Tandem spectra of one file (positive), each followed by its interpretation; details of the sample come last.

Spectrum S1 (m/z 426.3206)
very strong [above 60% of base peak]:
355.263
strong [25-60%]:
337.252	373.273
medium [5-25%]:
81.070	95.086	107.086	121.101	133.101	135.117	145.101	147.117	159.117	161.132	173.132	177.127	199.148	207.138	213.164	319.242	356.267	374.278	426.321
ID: [M+NH4]+ of C24H40O5, probably Muricholic acid, CC(CCC(=O)O)C1CCC2C3C(O)C(O)C4CC(O)CCC4(C)C3CCC12C. Class: Steroids and steroid derivatives. Retention 4.5 min.
Annotated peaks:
  426.321 precursor
  373.273 C24H37O3+ loss of 2 H2O + NH3
  355.263 C24H35O2+ loss of H9NO3
  337.252 C24H33O+ loss of H11NO4
  213.164 C16H21+
  207.138 C13H19O2+
  199.148 C15H19+
  177.127 C12H17O+
  173.132 C13H17+
  161.132 C12H17+
  159.117 C12H15+
  147.117 C11H15+
  145.101 C11H13+
  135.117 C10H15+
  133.101 C10H13+
  121.101 C9H13+
  107.086 C8H11+
  95.086 C7H11+
  81.070 C6H9+
Chance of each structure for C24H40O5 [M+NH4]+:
  73% Muricholic acid, CC(CCC(=O)O)C1CCC2C3C(O)C(O)C4CC(O)CCC4(C)C3CCC12C
  5% CC(CCC(=O)O)C1CCC2C3C(O)CC4CC(O)CCC4(C)C3C(O)CC12C
  22% not listed

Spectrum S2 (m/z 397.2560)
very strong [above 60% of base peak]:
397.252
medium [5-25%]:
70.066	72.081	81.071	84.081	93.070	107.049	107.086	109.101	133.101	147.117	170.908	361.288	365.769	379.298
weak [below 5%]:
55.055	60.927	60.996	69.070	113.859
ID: Fragments with one fitting formula: 147.117 C11H15+, 133.101 C10H13+, 109.101 C8H13+, 107.086 C8H11+, 107.049 C7H7O+, 93.070 C7H9+, 84.081 C5H10N+, 81.071 C6H9+, 72.081 C4H10N+, 70.066 C4H8N+, 69.070 C5H9+. Formula: undetermined. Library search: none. Retention 4.2 min.

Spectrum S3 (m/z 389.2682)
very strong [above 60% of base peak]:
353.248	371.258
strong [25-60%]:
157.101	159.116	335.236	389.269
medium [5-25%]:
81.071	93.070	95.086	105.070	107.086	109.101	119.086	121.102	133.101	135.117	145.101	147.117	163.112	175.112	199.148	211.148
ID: [M+H-2H2O]+ of C24H40O6; probably CC(CCC(=O)O)C1CCC2C3C(O)C(O)C4CC(O)CCC4(C)C3CC(O)C12C or a near isomer. Retention 4.3 min.
Annotated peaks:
  389.269 precursor
  371.258 C24H35O3+ loss of H2O
  353.248 C24H33O2+ loss of 2 H2O
  335.236 C24H31O+ loss of 3 H2O
  211.148 C16H19+
  199.148 C15H19+
  175.112 C12H15O+
  163.112 C11H15O+
  159.116 C12H15+
  157.101 C12H13+
  147.117 C11H15+
  145.101 C11H13+
  135.117 C10H15+
  133.101 C10H13+
  121.102 C9H13+
  119.086 C9H11+
  109.101 C8H13+
  107.086 C8H11+
  105.070 C8H9+
  95.086 C7H11+
  93.070 C7H9+
  81.071 C6H9+
Chance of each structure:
  11% 3beta,7alpha,12alpha-Trihydroxychol-5-en-24-oic Acid, CC(CCC(=O)O)C1CCC2C3C(O)C=C4CC(O)CCC4(C)C3CC(O)C12C as [M+H-H2O]+
  5% CC(CCC(=O)O)C1CCC2C3C(O)C(O)C4CC(O)CCC4(C)C3CC(O)C12C as [M+H-2H2O]+
  4% CC(CCC(=O)O)C1CCC2C3C(=O)C(O)C4CC(O)CCC4(C)C3CCC12C as [M+H-H2O]+
  80% not listed

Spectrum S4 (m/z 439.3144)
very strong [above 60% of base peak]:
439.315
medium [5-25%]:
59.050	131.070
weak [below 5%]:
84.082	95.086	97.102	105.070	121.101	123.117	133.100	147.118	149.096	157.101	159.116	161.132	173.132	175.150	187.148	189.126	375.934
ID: Fragments with one fitting formula: 173.132 C13H17+, 161.132 C12H17+, 157.101 C12H13+, 147.118 C11H15+, 131.070 C6H11O3+, 123.117 C9H15+, 121.101 C9H13+, 105.070 C8H9+, 97.102 C7H13+, 95.086 C7H11+, 84.082 C5H10N+, 59.050 C3H7O+. Candidate ion formulas, none certain: C24H43N2O5+ (77% of fragment height). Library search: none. Retention 4.3 min.

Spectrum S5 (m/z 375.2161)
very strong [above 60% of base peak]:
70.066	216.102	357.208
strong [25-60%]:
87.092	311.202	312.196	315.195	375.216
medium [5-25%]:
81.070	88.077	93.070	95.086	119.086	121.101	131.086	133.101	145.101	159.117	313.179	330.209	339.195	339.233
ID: Losses from the precursor: H2O to 357.208, C2H4O2 to 315.195. Fragments with one fitting formula: 159.117 C12H15+, 145.101 C11H13+, 133.101 C10H13+, 131.086 C10H11+, 121.101 C9H13+, 119.086 C9H11+, 95.086 C7H11+, 93.070 C7H9+, 88.077 C4H10NO+, 87.092 C4H11N2+, 81.070 C6H9+, 70.066 C4H8N+. Candidate ion formulas, none certain: C23H27N4O+ (76% of fragment height). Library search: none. Retention 4.2 min.

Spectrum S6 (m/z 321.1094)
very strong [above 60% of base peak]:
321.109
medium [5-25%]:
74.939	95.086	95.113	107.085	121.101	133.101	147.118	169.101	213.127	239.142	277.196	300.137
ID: Tentatively metochalcone, COc1ccc(C=CC(=O)c2ccc(OC)cc2OC)cc1 or a related isomer (C18H18O4, [M+Na]+). Retention 4.3 min.
Annotated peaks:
  321.109 precursor
  213.127 C15H17O+
  169.101 C13H13+
  147.118 C11H15+
  133.101 C10H13+
  121.101 C9H13+
  107.085 C8H11+
  95.086 C7H11+
Chance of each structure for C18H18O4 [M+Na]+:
  33% metochalcone, COc1ccc(C=CC(=O)c2ccc(OC)cc2OC)cc1
  4% 1-(2,4-dimethoxyphenyl)-3-(2-methoxyphenyl)prop-2-en-1-one, COc1ccc(C(=O)C=Cc2ccccc2OC)c(OC)c1
  3% 1-(2,6-dimethoxyphenyl)-3-(4-methoxyphenyl)prop-2-en-1-one, COc1ccc(C=CC(=O)c2c(OC)cccc2OC)cc1
  60% not listed

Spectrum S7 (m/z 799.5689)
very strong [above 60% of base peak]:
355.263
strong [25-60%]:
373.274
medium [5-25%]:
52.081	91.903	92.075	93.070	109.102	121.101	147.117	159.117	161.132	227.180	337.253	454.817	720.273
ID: Fragments with one fitting formula: 161.132 C12H17+, 159.117 C12H15+, 147.117 C11H15+, 121.101 C9H13+, 109.102 C8H13+, 93.070 C7H9+. Formula: undetermined. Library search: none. Retention 4.6 min.

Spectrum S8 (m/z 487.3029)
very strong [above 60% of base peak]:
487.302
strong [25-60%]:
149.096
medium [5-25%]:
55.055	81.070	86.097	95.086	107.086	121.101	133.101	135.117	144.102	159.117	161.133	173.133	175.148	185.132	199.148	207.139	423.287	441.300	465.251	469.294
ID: Losses from the precursor: H2O to 469.294, CH2O2 to 441.300, CH2O2 + H2O to 423.287. Fragments with one fitting formula: 173.133 C13H17+, 161.133 C12H17+, 159.117 C12H15+, 135.117 C10H15+, 133.101 C10H13+, 121.101 C9H13+, 107.086 C8H11+, 95.086 C7H11+, 86.097 C5H12N+, 81.070 C6H9+, 55.055 C4H7+. Formula: undetermined. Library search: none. Retention 4.6 min.

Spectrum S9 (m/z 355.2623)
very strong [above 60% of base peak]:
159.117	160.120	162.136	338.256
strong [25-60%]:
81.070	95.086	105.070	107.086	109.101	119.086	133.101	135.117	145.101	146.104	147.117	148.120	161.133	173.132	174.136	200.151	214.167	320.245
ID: Tentative composition C24H35O2+. May be an in-source fragment. Some main peaks are unassigned, so the spectrum may be mixed. Retention 4.6 min.

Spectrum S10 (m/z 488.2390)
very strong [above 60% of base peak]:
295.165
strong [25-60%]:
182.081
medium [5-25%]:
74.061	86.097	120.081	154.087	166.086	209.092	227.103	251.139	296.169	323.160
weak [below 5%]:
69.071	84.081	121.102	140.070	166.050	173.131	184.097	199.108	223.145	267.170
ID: Fragments with one fitting formula: 154.087 C8H12NO2+, 120.081 C8H10N+, 86.097 C5H12N+, 74.061 C3H8NO+. Candidate ion formulas, none certain: C25H34N3O7+ (96% of fragment height). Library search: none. Retention 4.2 min.

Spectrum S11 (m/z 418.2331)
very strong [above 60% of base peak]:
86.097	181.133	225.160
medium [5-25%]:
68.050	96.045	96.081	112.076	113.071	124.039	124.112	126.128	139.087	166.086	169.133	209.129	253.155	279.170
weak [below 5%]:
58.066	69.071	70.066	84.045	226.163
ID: Candidate ion formulas, none certain: C22H32N3O5+ (97% of fragment height). The first would be C22H31N3O5 as [M+H]+. If C22H32N3O5+: peaks explained: 279.170 C15H23N2O3+, 253.155 C13H21N2O3+, 225.160 C12H21N2O2+, 209.129 C11H17N2O2+, 181.133 C10H17N2O+, 169.133 C9H17N2O+, 166.086 C9H12NO2+, 139.087 C7H11N2O+, 126.128 C8H16N+, 124.112 C8H14N+, 124.039 C6H6NO2+, 113.071 C5H9N2O+, 112.076 C6H10NO+, 96.081 C6H10N+, 96.045 C5H6NO+, 86.097 C5H12N+, 69.071 C5H9+, 68.050 C4H6N+, 58.066 C3H8N+. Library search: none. Retention 4.3 min.

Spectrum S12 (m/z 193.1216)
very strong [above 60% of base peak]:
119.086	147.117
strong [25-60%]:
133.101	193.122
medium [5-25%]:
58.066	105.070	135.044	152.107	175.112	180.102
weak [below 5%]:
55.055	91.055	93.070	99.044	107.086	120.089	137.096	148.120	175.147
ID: Likely formula C12H16O2 ([M+H]+, ion C12H17O2+). Retention 4.6 min.
Annotated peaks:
  193.122 precursor
  175.112 C12H15O+ loss of H2O
  147.117 C11H15+ loss of CH2O2
  137.096 C9H13O+ loss of C3H4O
  135.044 C8H7O2+ loss of C4H10
  133.101 C10H13+ loss of C2H4O2
  119.086 C9H11+ loss of C3H6O2
  105.070 C8H9+ loss of C4H8O2
  93.070 C7H9+
  91.055 C7H7+

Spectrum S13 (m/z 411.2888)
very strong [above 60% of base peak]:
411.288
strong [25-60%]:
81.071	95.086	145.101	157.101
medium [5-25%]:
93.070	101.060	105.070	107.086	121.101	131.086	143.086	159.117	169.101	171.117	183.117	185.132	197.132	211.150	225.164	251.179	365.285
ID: Losses from the precursor: CH2O2 to 365.285. Fragments with one fitting formula: 171.117 C13H15+, 169.101 C13H13+, 159.117 C12H15+, 157.101 C12H13+, 145.101 C11H13+, 143.086 C11H11+, 131.086 C10H11+, 121.101 C9H13+, 107.086 C8H11+, 105.070 C8H9+, 101.060 C5H9O2+, 95.086 C7H11+, 93.070 C7H9+, 81.071 C6H9+. Formula: undetermined. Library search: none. Retention 4.3 min.

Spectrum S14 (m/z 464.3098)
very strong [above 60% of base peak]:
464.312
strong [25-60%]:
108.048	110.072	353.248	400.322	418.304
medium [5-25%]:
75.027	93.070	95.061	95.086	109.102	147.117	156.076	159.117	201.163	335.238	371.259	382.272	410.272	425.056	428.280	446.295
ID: Fragments with one fitting formula: 159.117 C12H15+, 156.076 C6H10N3O2+, 147.117 C11H15+, 110.072 C5H8N3+, 109.102 C8H13+, 95.086 C7H11+, 95.061 C5H7N2+, 93.070 C7H9+. Formula: undetermined. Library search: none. Retention 4.4 min.

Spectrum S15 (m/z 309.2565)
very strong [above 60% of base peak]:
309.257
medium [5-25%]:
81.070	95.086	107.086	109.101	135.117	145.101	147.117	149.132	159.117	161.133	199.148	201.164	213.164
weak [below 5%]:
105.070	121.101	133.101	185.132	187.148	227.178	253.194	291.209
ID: Tentative composition C23H33+. This ion alone may not settle the call. Retention 4.6 min.
Annotated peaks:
  309.257 precursor
  213.164 C16H21+ loss of C7H12
  201.164 C15H21+
  199.148 C15H19+
  187.148 C14H19+
  185.132 C14H17+
  161.133 C12H17+
  159.117 C12H15+
  149.132 C11H17+
  147.117 C11H15+
  145.101 C11H13+
  135.117 C10H15+
  133.101 C10H13+
  121.101 C9H13+
  109.101 C8H13+
  107.086 C8H11+
  105.070 C8H9+
  95.086 C7H11+
  81.070 C6H9+

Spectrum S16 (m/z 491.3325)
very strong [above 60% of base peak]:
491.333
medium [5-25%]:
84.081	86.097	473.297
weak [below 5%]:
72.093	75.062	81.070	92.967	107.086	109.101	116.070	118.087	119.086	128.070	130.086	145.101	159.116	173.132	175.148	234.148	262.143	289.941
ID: Fragments with one fitting formula: 173.132 C13H17+, 145.101 C11H13+, 119.086 C9H11+, 118.087 C5H12NO2+, 116.070 C5H10NO2+, 109.101 C8H13+, 107.086 C8H11+, 86.097 C5H12N+, 84.081 C5H10N+, 81.070 C6H9+. Formula: undetermined. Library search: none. Retention 4.6 min.

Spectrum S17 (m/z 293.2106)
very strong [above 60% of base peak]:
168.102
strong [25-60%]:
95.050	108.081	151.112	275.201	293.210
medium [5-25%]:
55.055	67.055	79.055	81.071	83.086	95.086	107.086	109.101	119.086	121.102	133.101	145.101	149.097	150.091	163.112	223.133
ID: Composition C18H29O3+; not identified further. Retention 4.2 min.
Annotated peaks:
  293.210 precursor
  275.201 C18H27O2+ loss of H2O
  223.133 C13H19O3+ loss of C5H10
  163.112 C11H15O+
  151.112 C10H15O+
  149.097 C10H13O+
  145.101 C11H13+
  133.101 C10H13+
  121.102 C9H13+
  119.086 C9H11+
  109.101 C8H13+
  107.086 C8H11+
  95.086 C7H11+
  95.050 C6H7O+
  83.086 C6H11+
  81.071 C6H9+
  79.055 C6H7+
  67.055 C5H7+
  55.055 C4H7+

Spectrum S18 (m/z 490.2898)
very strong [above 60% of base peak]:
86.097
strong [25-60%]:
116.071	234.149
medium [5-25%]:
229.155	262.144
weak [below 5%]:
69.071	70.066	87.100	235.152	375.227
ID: Tentative composition C26H40N3O6+. Retention 4.5 min.
Annotated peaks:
  262.144 C15H20NO3+
  234.149 C14H20NO2+
  229.155 C11H21N2O3+
  116.071 C5H10NO2+
  86.097 C5H12N+
  70.066 C4H8N+

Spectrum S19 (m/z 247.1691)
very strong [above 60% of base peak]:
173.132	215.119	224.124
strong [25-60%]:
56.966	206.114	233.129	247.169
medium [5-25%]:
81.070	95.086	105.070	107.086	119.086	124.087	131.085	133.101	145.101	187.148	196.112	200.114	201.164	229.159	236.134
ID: Composition C16H23O2+; not identified further. Some main peaks are unassigned, so the spectrum may be mixed. Retention 4.6 min.

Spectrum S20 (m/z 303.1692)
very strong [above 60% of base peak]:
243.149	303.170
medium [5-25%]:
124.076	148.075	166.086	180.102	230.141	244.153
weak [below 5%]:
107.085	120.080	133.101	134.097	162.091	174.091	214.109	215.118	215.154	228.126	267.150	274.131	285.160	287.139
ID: Tentatively CCC1=C(C)C(=O)NC1=Cc1[nH]c(C)c(CCC(=O)O)c1C or a related isomer (C17H22N2O3, [M+H]+). Retention 4.6 min.
Annotated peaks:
  303.170 precursor
  287.139 C16H19N2O3+ loss of CH4
  285.160 C17H21N2O2+ loss of H2O
  243.149 C15H19N2O+ loss of C2H4O2
  180.102 C10H14NO2+
  166.086 C9H12NO2+
  148.075 C9H10NO+
  124.076 C7H10NO+
Chance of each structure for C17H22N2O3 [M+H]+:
  29% CCC1=C(C)C(=O)NC1=Cc1[nH]c(C)c(CCC(=O)O)c1C
  5% CCC1=C(CC)C(=Cc2[nH]cc(CCC(=O)O)c2C)NC1=O
  4% CCC1=C(C)C(=O)NC1=Cc1cc(C)c(CCCC(=O)O)[nH]1
  62% not listed

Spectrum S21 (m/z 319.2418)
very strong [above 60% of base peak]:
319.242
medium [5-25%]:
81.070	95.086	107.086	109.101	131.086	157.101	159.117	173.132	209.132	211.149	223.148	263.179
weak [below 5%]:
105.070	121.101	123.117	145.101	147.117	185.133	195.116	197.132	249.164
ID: Tentative composition C24H31+. Retention 4.5 min.
Annotated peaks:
  319.242 precursor
  263.179 C20H23+ loss of C4H8
  249.164 C19H21+ loss of C5H10
  223.148 C17H19+ loss of C7H12
  211.149 C16H19+
  209.132 C16H17+
  197.132 C15H17+
  185.133 C14H17+
  173.132 C13H17+
  159.117 C12H15+
  157.101 C12H13+
  147.117 C11H15+
  145.101 C11H13+
  131.086 C10H11+
  123.117 C9H15+
  121.101 C9H13+
  109.101 C8H13+
  107.086 C8H11+
  105.070 C8H9+
  95.086 C7H11+
  81.070 C6H9+

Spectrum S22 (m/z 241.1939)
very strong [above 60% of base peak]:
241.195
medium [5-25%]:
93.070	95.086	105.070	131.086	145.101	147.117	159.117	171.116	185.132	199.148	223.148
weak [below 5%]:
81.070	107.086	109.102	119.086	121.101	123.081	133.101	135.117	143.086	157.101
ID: Likely formula C18H28O2 ([M+H-2H2O]+, ion C18H25+). Retention 4.6 min.
Annotated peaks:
  241.195 precursor
  199.148 C15H19+ loss of C3H6
  185.132 C14H17+ loss of C4H8
  171.116 C13H15+ loss of C5H10
  159.117 C12H15+ loss of C6H10
  157.101 C12H13+ loss of C6H12
  147.117 C11H15+ loss of C7H10
  145.101 C11H13+ loss of C7H12
  143.086 C11H11+ loss of C7H14
  135.117 C10H15+
  133.101 C10H13+
  131.086 C10H11+
  121.101 C9H13+
  119.086 C9H11+
  109.102 C8H13+
  107.086 C8H11+
  105.070 C8H9+
  95.086 C7H11+
  93.070 C7H9+
  81.070 C6H9+
Chance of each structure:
  21% 19 norandrosterone, CC12CCC3C4CCC(O)CC4CCC3C1CCC2=O as [M+H-2H2O]+
  8% CC1=C2CCC3C4=C(CCC3C2CC1)CC(O)CC4 as [M+H-H2O]+
  3% CC12CCC3C4=C(CCCC4)CCC3C1CCC2=O as [M+H-H2O]+
  68% not listed

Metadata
Sample origin: Rattus norvegicus
Instrument: Q Exactive
Study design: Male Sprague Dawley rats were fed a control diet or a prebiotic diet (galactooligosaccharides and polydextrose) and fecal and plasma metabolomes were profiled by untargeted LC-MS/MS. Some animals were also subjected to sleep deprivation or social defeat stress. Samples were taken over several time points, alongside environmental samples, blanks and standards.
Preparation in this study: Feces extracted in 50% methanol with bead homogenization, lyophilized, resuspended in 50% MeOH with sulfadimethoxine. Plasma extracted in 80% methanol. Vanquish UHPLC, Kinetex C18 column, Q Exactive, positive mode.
Time: time point 1
Extract: methanol-water methanol-water (1:1)
Material: feces
Method: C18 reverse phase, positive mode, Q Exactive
Treatment: control diet
Latitude and longitude as deposited: 42.06 N, 87.67 W
Strain: Sprague Dawley
Study: ONR Primary - Stool and Plasma
